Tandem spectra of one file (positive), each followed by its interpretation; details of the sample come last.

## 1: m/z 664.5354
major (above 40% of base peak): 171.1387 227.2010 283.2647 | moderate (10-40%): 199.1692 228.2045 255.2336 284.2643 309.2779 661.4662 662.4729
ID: Best ion formula, uncertain: C36H74NO9+. Estimated probability 0.61. RT 9.0 min.
Possible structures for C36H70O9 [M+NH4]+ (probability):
CCCCCCCCCCCCCCCC(=O)OCCOCCOCCOCCOCCOCCOC(=O)C(CC)CCCC (0.10)
CCCCCCCCCCCCCCCC(=O)OCCOCCOCCOCCOCCOCCOC(=O)CCCCCCC (0.06)
not listed (0.84)
Annotated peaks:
309.2779: C20H37O2+
283.2647: C18H35O2+
255.2336: C16H31O2+
227.2010: C14H27O2+
199.1692: C12H23O2+
171.1387: C10H19O2+

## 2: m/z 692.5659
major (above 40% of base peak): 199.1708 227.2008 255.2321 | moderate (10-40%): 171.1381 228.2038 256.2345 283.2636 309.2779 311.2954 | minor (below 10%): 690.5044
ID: Likely formula C38H74O9 ([M+NH4]+, ion C38H78NO9+). Estimated probability 0.88. RT 9.3 min.
Possible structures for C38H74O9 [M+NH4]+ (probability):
CCCCCCCCCCCCCC(=O)OCCOCCOCCOCCOCCOCCOC(=O)CCCCCCCCCCC (in silico) (0.22)
not listed (0.78)
Annotated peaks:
311.2954: C20H39O2+
309.2779: C20H37O2+
283.2636: C18H35O2+
255.2321: C16H31O2+
227.2008: C14H27O2+
171.1381: C10H19O2+

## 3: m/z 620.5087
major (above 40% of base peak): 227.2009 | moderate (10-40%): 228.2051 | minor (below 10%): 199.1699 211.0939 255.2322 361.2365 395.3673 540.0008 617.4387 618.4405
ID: Best ion formula, uncertain: C34H70NO8+. A better scan would help confirm this. Estimated probability 0.79. RT 9.0 min.
Annotated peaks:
255.2322: C16H31O2+
227.2009: C14H27O2+
199.1699: C12H23O2+

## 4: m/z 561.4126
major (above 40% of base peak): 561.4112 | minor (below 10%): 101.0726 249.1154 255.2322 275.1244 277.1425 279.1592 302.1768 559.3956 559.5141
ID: Best ion formula, uncertain: C32H58NaO6+. This ion alone may not settle the call. RT 8.9 min.

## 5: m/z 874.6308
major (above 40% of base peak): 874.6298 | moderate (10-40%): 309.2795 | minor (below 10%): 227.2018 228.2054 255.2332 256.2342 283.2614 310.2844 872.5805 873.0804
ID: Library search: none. No confident formula. RT 9.2 min.

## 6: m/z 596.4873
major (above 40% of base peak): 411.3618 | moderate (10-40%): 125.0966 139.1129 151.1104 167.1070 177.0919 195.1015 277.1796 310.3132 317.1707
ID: The ion is C35H66NO6+. A better scan would help confirm this. RT 9.0 min.

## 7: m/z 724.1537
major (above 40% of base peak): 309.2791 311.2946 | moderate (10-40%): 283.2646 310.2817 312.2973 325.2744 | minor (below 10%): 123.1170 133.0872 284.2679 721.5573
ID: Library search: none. No confident formula. By mass alone: 123.1170 C9H15+. RT 9.3 min.

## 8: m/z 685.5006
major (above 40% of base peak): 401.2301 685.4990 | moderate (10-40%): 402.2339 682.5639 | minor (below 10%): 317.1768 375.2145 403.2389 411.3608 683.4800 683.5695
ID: Best ion formula, uncertain: C40H70NaO7+. Estimated probability 0.64. RT 9.4 min.
Annotated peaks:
685.4990: C40H70NaO7+ (precursor)
401.2301: C22H34NaO5+
317.1768: C19H25O4+

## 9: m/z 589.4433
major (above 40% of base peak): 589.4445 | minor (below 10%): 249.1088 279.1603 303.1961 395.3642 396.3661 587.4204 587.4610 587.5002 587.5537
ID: Best ion formula, uncertain: C36H61O6+. A better scan would help confirm this. RT 9.3 min.

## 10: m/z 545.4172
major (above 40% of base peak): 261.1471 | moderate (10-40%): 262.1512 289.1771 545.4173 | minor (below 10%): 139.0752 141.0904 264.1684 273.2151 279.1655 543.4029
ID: Best ion formula, uncertain: C32H58NaO5+. A better scan would help confirm this. Estimated probability 0.78. RT 8.8 min.
Annotated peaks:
545.4173: C32H58NaO5+ (precursor)
289.1771: C16H26NaO3+
141.0904: C8H13O2+

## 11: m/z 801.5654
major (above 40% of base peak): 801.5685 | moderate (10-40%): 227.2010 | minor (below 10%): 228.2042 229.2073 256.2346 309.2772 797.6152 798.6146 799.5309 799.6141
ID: [M+Na]+ of C42H82O12; a weak lead is CCCCCCCCCCCC(=O)OCCOCCOCCOCCOCCOCCOCCOCCOCCOC(=O)CCCCCCCCCCC or something close to it. Estimated probability 0.65. RT 8.8 min.
Possible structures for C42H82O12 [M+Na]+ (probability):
CCCCCCCCCCCC(=O)OCCOCCOCCOCCOCCOCCOCCOCCOCCOC(=O)CCCCCCCCCCC (0.65)
not listed (0.35)
Annotated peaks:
801.5685: C42H82NaO12+ (precursor)
227.2010: C14H27O2+

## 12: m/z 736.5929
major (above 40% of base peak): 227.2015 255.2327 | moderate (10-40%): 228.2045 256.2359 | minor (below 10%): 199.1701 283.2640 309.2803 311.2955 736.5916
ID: Likely formula C40H78O10 ([M+NH4]+, ion C40H82NO10+). A better scan would help confirm this. Estimated probability 0.88. RT 9.3 min.
Possible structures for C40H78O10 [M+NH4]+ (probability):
CCCCCCCCCCCCCC(=O)OCCOCCOCCOCCOCCOCCOCCOC(=O)CCCCCCCCCCC (in silico) (0.15)
not listed (0.85)
Annotated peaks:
736.5916: C40H82NO10+ (precursor)
311.2955: C20H39O2+
309.2803: C20H37O2+
255.2327: C16H31O2+
227.2015: C14H27O2+

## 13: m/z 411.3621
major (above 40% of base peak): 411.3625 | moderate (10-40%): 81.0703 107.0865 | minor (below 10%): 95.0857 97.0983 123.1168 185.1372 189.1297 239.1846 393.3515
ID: Best ion formula, uncertain: C29H47O+. RT 9.1 min.

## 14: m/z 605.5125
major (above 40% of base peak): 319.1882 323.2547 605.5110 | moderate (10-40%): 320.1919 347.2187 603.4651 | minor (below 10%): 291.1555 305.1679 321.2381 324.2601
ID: Likely formula C36H70O5 ([M+Na]+, ion C36H70NaO5+). This ion alone may not settle the call. Estimated probability 0.84. RT 9.3 min.
Annotated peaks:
605.5110: C36H70NaO5+ (precursor)
323.2547: C18H36NaO3+
321.2381: C18H34NaO3+

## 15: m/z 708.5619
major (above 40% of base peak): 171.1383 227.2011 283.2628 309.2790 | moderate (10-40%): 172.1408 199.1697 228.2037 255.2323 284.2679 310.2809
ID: Best ion formula, uncertain: C38H78NO10+. Estimated probability 0.59. RT 8.9 min.
Possible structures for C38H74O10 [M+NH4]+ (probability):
CCCCCCCCCCCC(=O)OCCOCCOCCOCCOCCOCCOCCOC(=O)CCCCCCCCCCC (0.06)
CCCCCCCCCCCCCCCC(=O)OCCOCCOCCOCCOCCOCCOCCOC(=O)CCCCCCC (0.06)
not listed (0.88)
Annotated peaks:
309.2790: C20H37O2+
283.2628: C18H35O2+
255.2323: C16H31O2+
227.2011: C14H27O2+
199.1697: C12H23O2+
171.1383: C10H19O2+

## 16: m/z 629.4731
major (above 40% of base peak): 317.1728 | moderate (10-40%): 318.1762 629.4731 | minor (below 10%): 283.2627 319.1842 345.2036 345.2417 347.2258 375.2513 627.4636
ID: Best ion formula, uncertain: C37H66NaO6+. This ion alone may not settle the call. Estimated probability 0.67. RT 9.4 min.
Annotated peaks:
629.4731: C37H66NaO6+ (precursor)
345.2036: C19H30NaO4+
283.2627: C18H35O2+

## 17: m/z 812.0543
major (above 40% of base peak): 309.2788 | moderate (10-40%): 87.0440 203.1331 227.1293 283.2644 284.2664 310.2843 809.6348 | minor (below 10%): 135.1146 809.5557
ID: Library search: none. No confident formula. By mass alone: 87.0440 C4H7O2+. RT 8.8 min.

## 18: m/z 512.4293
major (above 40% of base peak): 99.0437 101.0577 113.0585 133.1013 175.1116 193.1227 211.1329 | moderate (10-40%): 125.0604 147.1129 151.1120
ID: Likely formula C30H54O5 ([M+NH4]+, ion C30H58NO5+). Estimated probability 0.74. RT 8.7 min.
Annotated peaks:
211.1329: C12H19O3+
193.1227: C12H17O2+
175.1116: C12H15O+
151.1120: C10H15O+
133.1013: C10H13+
125.0604: C7H9O2+
99.0437: C5H7O2+

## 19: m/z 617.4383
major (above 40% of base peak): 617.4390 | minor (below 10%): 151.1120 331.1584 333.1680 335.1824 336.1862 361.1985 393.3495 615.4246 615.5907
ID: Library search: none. No confident formula. RT 8.8 min.

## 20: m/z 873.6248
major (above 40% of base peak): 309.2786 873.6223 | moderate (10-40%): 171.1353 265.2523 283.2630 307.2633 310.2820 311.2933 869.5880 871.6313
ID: Likely formula C46H90O13 ([M+Na]+, ion C46H90NaO13+). This ion alone may not settle the call. Estimated probability 0.86. RT 9.2 min.
Annotated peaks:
873.6223: C46H90NaO13+ (precursor)
311.2933: C20H39O2+
309.2786: C20H37O2+
307.2633: C20H35O2+
283.2630: C18H35O2+
265.2523: C18H33O+

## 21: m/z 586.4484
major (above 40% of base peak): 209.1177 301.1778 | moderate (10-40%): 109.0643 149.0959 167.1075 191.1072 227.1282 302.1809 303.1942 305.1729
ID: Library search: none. No confident formula. RT 9.2 min.

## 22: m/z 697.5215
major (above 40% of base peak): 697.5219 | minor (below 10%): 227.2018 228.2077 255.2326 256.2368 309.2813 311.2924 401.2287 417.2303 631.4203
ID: The ion is C38H74NaO9+. This ion alone may not settle the call. RT 9.3 min.

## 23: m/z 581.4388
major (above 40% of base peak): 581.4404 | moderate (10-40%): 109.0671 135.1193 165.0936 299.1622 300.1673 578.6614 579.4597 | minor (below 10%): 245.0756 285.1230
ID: Best ion formula, uncertain: C32H62NaO7+. This ion alone may not settle the call. RT 9.1 min.

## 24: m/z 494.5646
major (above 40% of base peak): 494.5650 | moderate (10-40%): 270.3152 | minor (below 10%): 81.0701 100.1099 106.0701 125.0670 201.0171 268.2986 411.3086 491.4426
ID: [M]+ of C34H72N; a weak lead is Dihexadecyldimethylammonium, CCCCCCCCCCCCCCCC[N+](C)(C)CCCCCCCCCCCCCCCC or something close to it. RT 9.0 min.

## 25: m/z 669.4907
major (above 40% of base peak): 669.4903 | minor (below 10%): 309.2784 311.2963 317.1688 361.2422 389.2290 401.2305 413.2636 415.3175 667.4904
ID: Best ion formula, uncertain: C36H70NaO9+. This ion alone may not settle the call. RT 9.0 min.

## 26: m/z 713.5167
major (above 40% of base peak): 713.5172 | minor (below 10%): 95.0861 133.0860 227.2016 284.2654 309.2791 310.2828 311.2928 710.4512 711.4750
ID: Best ion formula, uncertain: C38H74NaO10+. This ion alone may not settle the call. RT 8.9 min.

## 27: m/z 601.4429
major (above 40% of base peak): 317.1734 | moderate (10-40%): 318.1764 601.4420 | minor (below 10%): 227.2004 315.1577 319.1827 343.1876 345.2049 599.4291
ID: Best ion formula, uncertain: C37H61O6+. A better scan would help confirm this. Estimated probability 0.72. RT 9.0 min.
Annotated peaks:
601.4420: C37H61O6+ (precursor)
317.1734: C19H25O4+
315.1577: C19H23O4+

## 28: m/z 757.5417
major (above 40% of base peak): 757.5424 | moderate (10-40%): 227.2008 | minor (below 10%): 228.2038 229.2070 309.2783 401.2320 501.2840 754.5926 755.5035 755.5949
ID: [M+Na]+ of C40H78O11; a weak lead is CCCCCCCCCCCC(=O)OCCOCCOCCOCCOCCOCCOCCOCCOC(=O)CCCCCCCCCCC or something close to it. This ion alone may not settle the call. Estimated probability 0.61. RT 8.8 min.
Annotated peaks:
757.5424: C40H78NaO11+ (precursor)
227.2008: C14H27O2+

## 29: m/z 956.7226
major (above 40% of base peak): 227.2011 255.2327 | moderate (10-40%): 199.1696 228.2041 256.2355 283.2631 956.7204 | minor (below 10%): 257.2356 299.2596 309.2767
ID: Likely formula C50H98O15 ([M+NH4]+, ion C50H102NO15+). Estimated probability 0.90. RT 9.1 min.
Possible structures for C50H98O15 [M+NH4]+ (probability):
CCCCCCCCCCCCCC(=O)OCCOCCOCCOCCOCCOCCOCCOCCOCCOCCOCCOCCOC(=O)CCCCCCCCCCC (in silico) (0.22)
not listed (0.78)
Annotated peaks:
956.7204: C50H102NO15+ (precursor)
283.2631: C18H35O2+
255.2327: C16H31O2+
227.2011: C14H27O2+
199.1696: C12H23O2+

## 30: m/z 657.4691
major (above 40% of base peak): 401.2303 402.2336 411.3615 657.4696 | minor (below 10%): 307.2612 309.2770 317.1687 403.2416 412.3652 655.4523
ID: Likely formula C38H66O7 ([M+Na]+, ion C38H66NaO7+). A better scan would help confirm this. Estimated probability 0.86. RT 9.0 min.
Annotated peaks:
657.4696: C38H66NaO7+ (precursor)
401.2303: C22H34NaO5+
307.2612: C18H36NaO2+

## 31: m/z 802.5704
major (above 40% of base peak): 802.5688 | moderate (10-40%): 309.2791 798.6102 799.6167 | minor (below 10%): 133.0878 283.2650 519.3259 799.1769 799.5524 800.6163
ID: Best ion formula, uncertain: C42H82NaO12+. What was isolated is the M+1 isotope of that ion. RT 8.8 min.

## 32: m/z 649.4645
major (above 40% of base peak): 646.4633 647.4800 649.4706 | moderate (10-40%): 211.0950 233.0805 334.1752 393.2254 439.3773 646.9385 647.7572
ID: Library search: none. No confident formula. RT 9.2 min.

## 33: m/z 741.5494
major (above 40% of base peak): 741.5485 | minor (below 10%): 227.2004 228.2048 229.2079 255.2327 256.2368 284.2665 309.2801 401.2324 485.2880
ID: The ion is C40H78NaO10+. This ion alone may not settle the call. RT 9.3 min.

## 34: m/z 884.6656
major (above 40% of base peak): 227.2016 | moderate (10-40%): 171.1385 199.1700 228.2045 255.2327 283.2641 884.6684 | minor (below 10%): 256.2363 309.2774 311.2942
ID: Likely formula C46H90O14 ([M+NH4]+, ion C46H94NO14+). Estimated probability 0.92. RT 8.8 min.
Possible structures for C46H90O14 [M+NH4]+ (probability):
CCCCCCCCCCCC(=O)OCCOCCOCCOCCOCCOCCOCCOCCOCCOCCOCCOC(=O)CCCCCCCCCCC (0.30)
CCCCCCCCCCCCCC(=O)OCCOCCOCCOCCOCCOCCOCCOCCOCCOCCOCCOC(=O)CCCCCCCCC (in silico) (0.08)
not listed (0.62)
Annotated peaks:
884.6684: C46H94NO14+ (precursor)
311.2942: C20H39O2+
309.2774: C20H37O2+
283.2641: C18H35O2+
255.2327: C16H31O2+
227.2016: C14H27O2+
199.1700: C12H23O2+
171.1385: C10H19O2+

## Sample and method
Source: Homo sapiens
MS platform: maXis
Sample metadata: time: lab visit; clinical group: transplant recipients, chronic illness; treatment: immunosuppressant therapy after organ transplant; method: reverse phase C18, ESI positive, maXis Impact HD; side: Left; extract: methanol 100%; material: face skin swab
Dataset: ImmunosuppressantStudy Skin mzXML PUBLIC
